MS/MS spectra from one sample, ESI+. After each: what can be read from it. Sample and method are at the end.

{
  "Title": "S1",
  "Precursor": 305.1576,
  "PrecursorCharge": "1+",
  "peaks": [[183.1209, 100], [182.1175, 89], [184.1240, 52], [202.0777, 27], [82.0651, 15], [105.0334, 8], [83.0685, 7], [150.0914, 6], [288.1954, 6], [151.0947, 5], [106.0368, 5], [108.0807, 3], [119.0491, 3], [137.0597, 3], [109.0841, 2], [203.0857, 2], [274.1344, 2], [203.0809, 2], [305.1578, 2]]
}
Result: Best ion formula, uncertain: C17H22NO4+. What was isolated is the M+1 isotope of that ion. Confidence 0.71. Eluted at 4.6 min.

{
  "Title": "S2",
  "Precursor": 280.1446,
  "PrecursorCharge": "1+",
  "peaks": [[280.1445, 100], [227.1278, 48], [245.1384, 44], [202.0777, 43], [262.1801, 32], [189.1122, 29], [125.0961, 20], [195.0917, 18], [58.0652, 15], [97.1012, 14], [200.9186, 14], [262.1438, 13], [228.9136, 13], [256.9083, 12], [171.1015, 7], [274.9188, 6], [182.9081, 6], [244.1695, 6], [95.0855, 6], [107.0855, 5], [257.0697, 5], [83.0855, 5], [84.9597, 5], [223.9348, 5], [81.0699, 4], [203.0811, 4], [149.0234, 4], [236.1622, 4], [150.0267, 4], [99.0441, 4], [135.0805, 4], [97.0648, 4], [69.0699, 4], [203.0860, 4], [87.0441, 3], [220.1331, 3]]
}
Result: Low-mass fragments fit 135.0805 C9H11O+, 107.0855 C8H11+, 97.1012 C7H13+, 97.0648 C6H9O+, 95.0855 C7H11+, 83.0855 C6H11+, 81.0699 C6H9+, 69.0699 C5H9+, 58.0652 C3H8N+. Eluted at 4.6 min.

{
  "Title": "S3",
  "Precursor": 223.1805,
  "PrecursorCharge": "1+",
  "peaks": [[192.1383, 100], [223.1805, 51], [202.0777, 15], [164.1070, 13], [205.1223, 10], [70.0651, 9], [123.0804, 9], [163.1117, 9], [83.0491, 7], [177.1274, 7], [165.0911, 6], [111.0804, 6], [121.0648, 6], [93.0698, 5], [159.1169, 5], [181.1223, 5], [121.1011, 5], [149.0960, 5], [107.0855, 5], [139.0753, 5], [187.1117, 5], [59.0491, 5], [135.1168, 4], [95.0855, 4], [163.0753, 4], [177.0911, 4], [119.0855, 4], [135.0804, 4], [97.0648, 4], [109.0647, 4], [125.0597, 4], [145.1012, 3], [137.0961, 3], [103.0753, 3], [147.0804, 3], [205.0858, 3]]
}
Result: Ion C13H23N2O+, likely [M+H]+ of C13H22N2O; structure open. Confidence 0.89. Eluted at 4.6 min.
Peak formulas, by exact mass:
  59.0491 = C3H7O+
  70.0651 = C4H8N+
  83.0491 = C5H7O+
  93.0698 = C7H9+
  95.0855 = C7H11+
  107.0855 = C8H11+
  111.0804 = C7H11O+
  121.0648 = C8H9O+
  135.1168 = C10H15+ (loss of C3H8N2O)
  149.0960 = C10H13O+ (loss of C3H10N2)
  159.1169 = C12H15+ (loss of CH8N2O)
  163.1117 = C11H15O+ (loss of C2H8N2)
  164.1070 = C10H14NO+ (loss of C3H9N)
  177.1274 = C12H17O+ (loss of CH6N2)
  192.1383 = C12H18NO+ (loss of CH5N)
  223.1805 = C13H23N2O+ precursor

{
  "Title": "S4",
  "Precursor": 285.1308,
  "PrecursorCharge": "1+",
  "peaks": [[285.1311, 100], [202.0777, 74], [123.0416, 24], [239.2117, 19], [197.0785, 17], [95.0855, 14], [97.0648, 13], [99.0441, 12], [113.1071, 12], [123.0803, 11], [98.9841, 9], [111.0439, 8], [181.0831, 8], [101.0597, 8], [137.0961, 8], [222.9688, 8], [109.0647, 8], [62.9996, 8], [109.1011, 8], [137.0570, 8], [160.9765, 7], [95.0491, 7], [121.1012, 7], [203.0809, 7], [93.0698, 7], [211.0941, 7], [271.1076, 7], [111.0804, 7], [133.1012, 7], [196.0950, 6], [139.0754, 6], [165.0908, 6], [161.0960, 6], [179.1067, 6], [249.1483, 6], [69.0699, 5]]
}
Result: Low-mass fragments fit 133.1012 C10H13+, 113.1071 C6H13N2+, 111.0804 C7H11O+, 109.1011 C8H13+, 109.0647 C7H9O+, 101.0597 C5H9O2+, 99.0441 C5H7O2+, 97.0648 C6H9O+, 95.0855 C7H11+, 95.0491 C6H7O+, 93.0698 C7H9+, 69.0699 C5H9+. Eluted at 4.6 min.

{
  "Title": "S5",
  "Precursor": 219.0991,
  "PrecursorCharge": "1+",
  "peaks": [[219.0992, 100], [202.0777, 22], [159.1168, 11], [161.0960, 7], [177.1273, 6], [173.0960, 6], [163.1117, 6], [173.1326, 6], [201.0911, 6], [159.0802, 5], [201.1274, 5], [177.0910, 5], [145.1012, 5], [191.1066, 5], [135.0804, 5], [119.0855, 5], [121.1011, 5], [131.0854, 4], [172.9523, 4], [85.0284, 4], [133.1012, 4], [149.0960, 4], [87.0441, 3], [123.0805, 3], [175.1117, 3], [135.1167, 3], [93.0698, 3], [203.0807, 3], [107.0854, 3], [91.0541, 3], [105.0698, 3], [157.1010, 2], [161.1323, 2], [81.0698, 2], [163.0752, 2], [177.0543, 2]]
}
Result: Best ion formula, uncertain: C11H16NaO3+. This spectrum alone may not be enough to confirm it. Eluted at 4.7 min.

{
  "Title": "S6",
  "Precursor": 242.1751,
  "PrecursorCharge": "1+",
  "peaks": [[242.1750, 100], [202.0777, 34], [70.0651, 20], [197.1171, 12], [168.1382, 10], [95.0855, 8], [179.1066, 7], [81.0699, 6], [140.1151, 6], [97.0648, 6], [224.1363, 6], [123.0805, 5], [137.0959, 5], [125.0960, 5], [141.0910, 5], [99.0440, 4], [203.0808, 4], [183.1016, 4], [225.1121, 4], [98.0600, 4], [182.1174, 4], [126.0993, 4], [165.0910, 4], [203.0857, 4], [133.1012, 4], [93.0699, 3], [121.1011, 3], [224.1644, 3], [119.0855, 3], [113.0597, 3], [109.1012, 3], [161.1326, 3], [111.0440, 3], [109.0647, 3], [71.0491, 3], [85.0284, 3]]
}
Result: Best ion formula, uncertain: C13H24NO3+. Confidence 0.79. Eluted at 4.7 min.
Peak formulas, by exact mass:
  70.0651 = C4H8N+
  71.0491 = C4H7O+
  81.0699 = C6H9+
  85.0284 = C4H5O2+
  93.0699 = C7H9+
  95.0855 = C7H11+
  97.0648 = C6H9O+
  98.0600 = C5H8NO+
  99.0440 = C5H7O2+
  109.0647 = C7H9O+
  109.1012 = C8H13+
  111.0440 = C6H7O2+
  113.0597 = C6H9O2+
  119.0855 = C9H11+
  133.1012 = C10H13+
  141.0910 = C8H13O2+
  161.1326 = C12H17+ (loss of CH7NO3)
  165.0910 = C10H13O2+ (loss of C3H11NO)
  168.1382 = C10H18NO+ (loss of C3H6O2)
  179.1066 = C11H15O2+ (loss of C2H9NO)
  182.1174 = C10H16NO2+ (loss of C3H8O)
  183.1016 = C10H15O3+ (loss of C3H9N)
  197.1171 = C11H17O3+ (loss of C2H7N)
  224.1644 = C13H22NO2+ (loss of H2O)
  242.1750 = C13H24NO3+ precursor

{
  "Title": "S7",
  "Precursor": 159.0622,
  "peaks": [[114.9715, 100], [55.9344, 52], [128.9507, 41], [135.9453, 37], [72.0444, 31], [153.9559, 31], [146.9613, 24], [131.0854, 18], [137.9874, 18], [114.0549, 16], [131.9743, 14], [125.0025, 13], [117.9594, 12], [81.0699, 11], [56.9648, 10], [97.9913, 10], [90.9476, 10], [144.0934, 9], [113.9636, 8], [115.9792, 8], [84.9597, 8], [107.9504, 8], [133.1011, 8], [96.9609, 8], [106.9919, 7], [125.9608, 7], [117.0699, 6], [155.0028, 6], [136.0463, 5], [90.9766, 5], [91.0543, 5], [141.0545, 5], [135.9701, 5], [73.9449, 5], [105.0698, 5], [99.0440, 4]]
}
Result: Low-mass fragments fit 114.0549 C5H8NO2+. Eluted at 4.7 min.

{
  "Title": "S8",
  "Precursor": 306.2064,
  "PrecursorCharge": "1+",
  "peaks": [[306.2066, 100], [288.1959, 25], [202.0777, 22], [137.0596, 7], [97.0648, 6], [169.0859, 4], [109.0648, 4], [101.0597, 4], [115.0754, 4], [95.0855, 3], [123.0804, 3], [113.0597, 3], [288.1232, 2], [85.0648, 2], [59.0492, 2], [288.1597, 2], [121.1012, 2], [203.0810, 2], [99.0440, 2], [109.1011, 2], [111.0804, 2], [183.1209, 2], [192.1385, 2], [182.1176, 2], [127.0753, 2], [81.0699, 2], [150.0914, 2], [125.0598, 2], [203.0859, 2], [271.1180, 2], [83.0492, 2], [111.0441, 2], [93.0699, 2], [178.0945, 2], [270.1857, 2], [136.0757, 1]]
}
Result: Ion C18H28NO3+, likely [M+H]+ of C18H27NO3; structure open. Confidence 0.84. Eluted at 4.7 min.
Peak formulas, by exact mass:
  59.0492 = C3H7O+
  81.0699 = C6H9+
  83.0492 = C5H7O+
  85.0648 = C5H9O+
  93.0699 = C7H9+
  95.0855 = C7H11+
  97.0648 = C6H9O+
  99.0440 = C5H7O2+
  101.0597 = C5H9O2+
  109.0648 = C7H9O+
  109.1011 = C8H13+
  111.0441 = C6H7O2+
  111.0804 = C7H11O+
  113.0597 = C6H9O2+
  115.0754 = C6H11O2+
  125.0598 = C7H9O2+
  127.0753 = C7H11O2+
  136.0757 = C8H10NO+
  137.0596 = C8H9O2+
  150.0914 = C9H12NO+
  169.0859 = C9H13O3+
  182.1176 = C10H16NO2+
  192.1385 = C12H18NO+
  270.1857 = C18H24NO+ (loss of 2 H2O)
  288.1959 = C18H26NO2+ (loss of H2O)
  306.2066 = C18H28NO3+ precursor
Chance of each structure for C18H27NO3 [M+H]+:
  CC(CCC(=O)O)C1CCC2C3CCC(=O)NC3=CCC12C (0.06)
  Iromycin d, CCCc1c(CC=C(C)CC=CC(C)O)[nH]c(=O)c(C)c1O (0.06)
  CC(=CCC(O)C(C)=Cc1coc(C)n1)CCCC(C)C=O (0.03)
  none of these (0.85)

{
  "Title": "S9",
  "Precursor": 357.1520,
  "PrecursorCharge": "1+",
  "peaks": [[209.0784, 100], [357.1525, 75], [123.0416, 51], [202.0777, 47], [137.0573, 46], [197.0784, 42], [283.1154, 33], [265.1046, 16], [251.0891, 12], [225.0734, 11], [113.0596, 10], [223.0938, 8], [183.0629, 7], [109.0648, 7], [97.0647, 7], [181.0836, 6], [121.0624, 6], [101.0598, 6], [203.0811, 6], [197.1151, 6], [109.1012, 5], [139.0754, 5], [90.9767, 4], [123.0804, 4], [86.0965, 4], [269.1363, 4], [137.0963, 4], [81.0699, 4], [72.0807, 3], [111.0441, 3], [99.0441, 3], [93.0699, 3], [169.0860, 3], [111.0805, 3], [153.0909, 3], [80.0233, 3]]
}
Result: Ion C15H26NaO8+, likely [M+Na]+ of C15H26O8; structure open. Confidence 0.84. Eluted at 4.7 min.
Peak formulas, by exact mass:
  97.0647 = C6H9O+
  101.0598 = C5H9O2+
  109.0648 = C7H9O+
  109.1012 = C8H13+
  113.0596 = C6H9O2+
  121.0624 = C6H10NaO+
  123.0416 = C5H8NaO2+
  137.0573 = C6H10NaO2+
  139.0754 = C8H11O2+
  181.0836 = C8H14NaO3+
  183.0629 = C7H12NaO4+
  197.0784 = C8H14NaO4+
  197.1151 = C9H18NaO3+
  209.0784 = C9H14NaO4+
  223.0938 = C10H16NaO4+
  225.0734 = C9H14NaO5+
  251.0891 = C11H16NaO5+
  265.1046 = C12H18NaO5+ (loss of C3H8O3)
  283.1154 = C12H20NaO6+ (loss of C3H6O2)
  357.1525 = C15H26NaO8+ precursor

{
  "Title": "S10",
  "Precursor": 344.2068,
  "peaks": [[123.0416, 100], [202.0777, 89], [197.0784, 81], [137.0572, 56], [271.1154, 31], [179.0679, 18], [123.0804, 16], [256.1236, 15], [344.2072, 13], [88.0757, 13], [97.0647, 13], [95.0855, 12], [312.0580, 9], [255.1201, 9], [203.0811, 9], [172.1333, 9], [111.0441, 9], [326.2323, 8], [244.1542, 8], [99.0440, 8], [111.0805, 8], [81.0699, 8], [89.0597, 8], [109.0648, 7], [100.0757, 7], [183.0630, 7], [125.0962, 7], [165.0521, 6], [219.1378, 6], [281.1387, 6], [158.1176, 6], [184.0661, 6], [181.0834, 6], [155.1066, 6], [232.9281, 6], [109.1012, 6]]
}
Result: Best ion formula, uncertain: C17H30NO6+. A better scan would help confirm this. Much of the strong signal is not assigned to this ion. Eluted at 4.7 min.

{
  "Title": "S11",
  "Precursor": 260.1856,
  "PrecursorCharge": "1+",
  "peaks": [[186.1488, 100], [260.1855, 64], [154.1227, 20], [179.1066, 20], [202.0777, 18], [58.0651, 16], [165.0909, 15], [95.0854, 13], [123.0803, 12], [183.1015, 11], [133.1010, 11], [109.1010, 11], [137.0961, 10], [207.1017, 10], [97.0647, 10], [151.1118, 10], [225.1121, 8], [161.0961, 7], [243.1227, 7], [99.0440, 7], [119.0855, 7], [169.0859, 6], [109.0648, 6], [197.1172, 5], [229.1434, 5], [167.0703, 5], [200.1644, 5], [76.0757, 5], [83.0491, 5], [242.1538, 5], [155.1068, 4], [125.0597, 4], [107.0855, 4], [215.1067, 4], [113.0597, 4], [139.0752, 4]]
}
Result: Ion formula C13H26NO4+; adduct and structure open. A better scan would help confirm this. Confidence 0.95. Eluted at 4.8 min.
Peak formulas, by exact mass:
  58.0651 = C3H8N+
  76.0757 = C3H10NO+
  83.0491 = C5H7O+
  95.0854 = C7H11+
  97.0647 = C6H9O+
  99.0440 = C5H7O2+
  109.0648 = C7H9O+
  109.1010 = C8H13+
  119.0855 = C9H11+
  125.0597 = C7H9O2+
  133.1010 = C10H13+
  151.1118 = C10H15O+
  154.1227 = C9H16NO+
  155.1068 = C9H15O2+
  161.0961 = C11H13O+ (loss of C2H13NO3)
  165.0909 = C10H13O2+ (loss of C3H13NO2)
  179.1066 = C11H15O2+ (loss of C2H11NO2)
  183.1015 = C10H15O3+ (loss of C3H11NO)
  186.1488 = C10H20NO2+ (loss of C3H6O2)
  197.1172 = C11H17O3+ (loss of C2H9NO)
  200.1644 = C11H22NO2+ (loss of C2H4O2)
  229.1434 = C12H21O4+ (loss of CH5N)
  260.1855 = C13H26NO4+ precursor
Chance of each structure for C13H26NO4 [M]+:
  [4-carboxy-3-(3-methylbutanoyloxy)butyl]-trimethylazanium, CC(C)CC(=O)OC(CC[N+](C)(C)C)CC(=O)O (0.07)
  (4-carboxy-3-pentanoyloxybutyl)-trimethylazanium, CCCCC(=O)OC(CC[N+](C)(C)C)CC(=O)O (0.04)
  none of these (0.89)

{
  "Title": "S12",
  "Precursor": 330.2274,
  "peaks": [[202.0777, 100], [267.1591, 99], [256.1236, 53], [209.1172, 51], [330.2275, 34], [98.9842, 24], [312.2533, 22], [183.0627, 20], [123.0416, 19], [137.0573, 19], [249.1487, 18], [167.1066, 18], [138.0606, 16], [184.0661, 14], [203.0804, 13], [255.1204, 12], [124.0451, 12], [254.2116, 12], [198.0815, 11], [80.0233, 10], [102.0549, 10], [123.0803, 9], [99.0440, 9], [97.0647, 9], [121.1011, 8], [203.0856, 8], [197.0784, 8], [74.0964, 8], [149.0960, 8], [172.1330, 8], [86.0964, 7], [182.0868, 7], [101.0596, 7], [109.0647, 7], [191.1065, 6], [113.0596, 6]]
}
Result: Ion C17H32NO5+, likely [M+NH4]+ of C17H28O5; structure open. Eluted at 4.8 min.

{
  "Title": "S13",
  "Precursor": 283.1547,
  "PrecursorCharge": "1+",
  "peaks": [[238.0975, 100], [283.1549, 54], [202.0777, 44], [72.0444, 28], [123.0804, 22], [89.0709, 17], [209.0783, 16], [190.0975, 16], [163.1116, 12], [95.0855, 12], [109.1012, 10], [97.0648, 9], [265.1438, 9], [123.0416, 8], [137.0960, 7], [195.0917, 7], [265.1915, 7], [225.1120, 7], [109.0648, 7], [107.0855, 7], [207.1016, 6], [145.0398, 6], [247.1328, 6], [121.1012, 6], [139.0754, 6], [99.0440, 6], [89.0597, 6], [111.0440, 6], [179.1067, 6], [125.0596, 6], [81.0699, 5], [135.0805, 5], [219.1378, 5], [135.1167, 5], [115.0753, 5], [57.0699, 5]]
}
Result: Ion formula C15H23O5+; adduct and structure open. A better scan would help confirm this. Much of the strong signal is not assigned to this ion. Eluted at 4.8 min.

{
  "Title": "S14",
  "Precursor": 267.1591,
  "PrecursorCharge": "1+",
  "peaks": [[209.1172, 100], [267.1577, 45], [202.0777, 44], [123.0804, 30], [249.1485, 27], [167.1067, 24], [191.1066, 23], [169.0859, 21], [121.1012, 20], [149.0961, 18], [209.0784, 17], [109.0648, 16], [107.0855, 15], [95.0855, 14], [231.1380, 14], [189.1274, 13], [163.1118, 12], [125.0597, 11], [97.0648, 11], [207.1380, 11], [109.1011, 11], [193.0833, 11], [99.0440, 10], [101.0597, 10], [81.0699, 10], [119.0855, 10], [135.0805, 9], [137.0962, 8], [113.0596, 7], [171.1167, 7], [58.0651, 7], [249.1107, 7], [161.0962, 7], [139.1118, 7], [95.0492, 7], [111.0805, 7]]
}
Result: Ion C15H23O4+, likely [M+H]+ of C15H22O4; structure open. Confidence 0.77. Eluted at 4.8 min.
Peak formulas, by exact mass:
  81.0699 = C6H9+
  95.0492 = C6H7O+
  95.0855 = C7H11+
  97.0648 = C6H9O+
  99.0440 = C5H7O2+
  101.0597 = C5H9O2+
  107.0855 = C8H11+
  109.0648 = C7H9O+
  109.1011 = C8H13+
  111.0805 = C7H11O+
  113.0596 = C6H9O2+
  119.0855 = C9H11+
  125.0597 = C7H9O2+
  135.0805 = C9H11O+
  139.1118 = C9H15O+
  149.0961 = C10H13O+
  161.0962 = C11H13O+
  163.1118 = C11H15O+
  167.1067 = C10H15O2+
  169.0859 = C9H13O3+ (loss of C6H10O)
  171.1167 = C13H15+ (loss of C2H8O4)
  189.1274 = C13H17O+ (loss of C2H6O3)
  191.1066 = C12H15O2+ (loss of C3H8O2)
  207.1380 = C13H19O2+ (loss of C2H4O2)
  209.1172 = C12H17O3+ (loss of C3H6O)
  231.1380 = C15H19O2+ (loss of 2 H2O)
  249.1485 = C15H21O3+ (loss of H2O)
  267.1577 = C15H23O4+ precursor

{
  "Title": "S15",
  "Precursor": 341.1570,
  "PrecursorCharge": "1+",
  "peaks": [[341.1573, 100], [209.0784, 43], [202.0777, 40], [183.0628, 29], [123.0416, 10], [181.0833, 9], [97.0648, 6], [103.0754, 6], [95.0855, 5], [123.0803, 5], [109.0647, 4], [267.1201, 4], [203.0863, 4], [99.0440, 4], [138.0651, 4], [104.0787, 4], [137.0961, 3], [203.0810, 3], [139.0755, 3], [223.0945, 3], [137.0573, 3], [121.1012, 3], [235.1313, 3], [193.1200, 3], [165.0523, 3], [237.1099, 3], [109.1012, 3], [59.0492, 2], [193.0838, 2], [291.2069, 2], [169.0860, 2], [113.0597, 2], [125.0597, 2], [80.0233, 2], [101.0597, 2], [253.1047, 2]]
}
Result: Ion C15H26NaO7+, likely [M+Na]+ of C15H26O7; structure open. Confidence 0.80. Eluted at 4.8 min.
Peak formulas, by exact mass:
  59.0492 = C3H7O+
  95.0855 = C7H11+
  97.0648 = C6H9O+
  99.0440 = C5H7O2+
  101.0597 = C5H9O2+
  103.0754 = C5H11O2+
  109.0647 = C7H9O+
  109.1012 = C8H13+
  113.0597 = C6H9O2+
  123.0416 = C5H8NaO2+
  125.0597 = C7H9O2+
  137.0573 = C6H10NaO2+
  139.0755 = C8H11O2+
  165.0523 = C7H10NaO3+
  169.0860 = C9H13O3+
  181.0833 = C8H14NaO3+
  183.0628 = C7H12NaO4+
  193.0838 = C9H14NaO3+
  193.1200 = C10H18NaO2+
  209.0784 = C9H14NaO4+
  223.0945 = C10H16NaO4+
  235.1313 = C12H20NaO3+
  237.1099 = C11H18NaO4+
  253.1047 = C11H18NaO5+ (loss of C4H8O2)
  267.1201 = C12H20NaO5+ (loss of C3H6O2)
  341.1573 = C15H26NaO7+ precursor

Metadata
Source given for the study: environmental samples
Sample: extract: PPL solid-phase extraction; material: algae extract; method: laboratory 19
Project: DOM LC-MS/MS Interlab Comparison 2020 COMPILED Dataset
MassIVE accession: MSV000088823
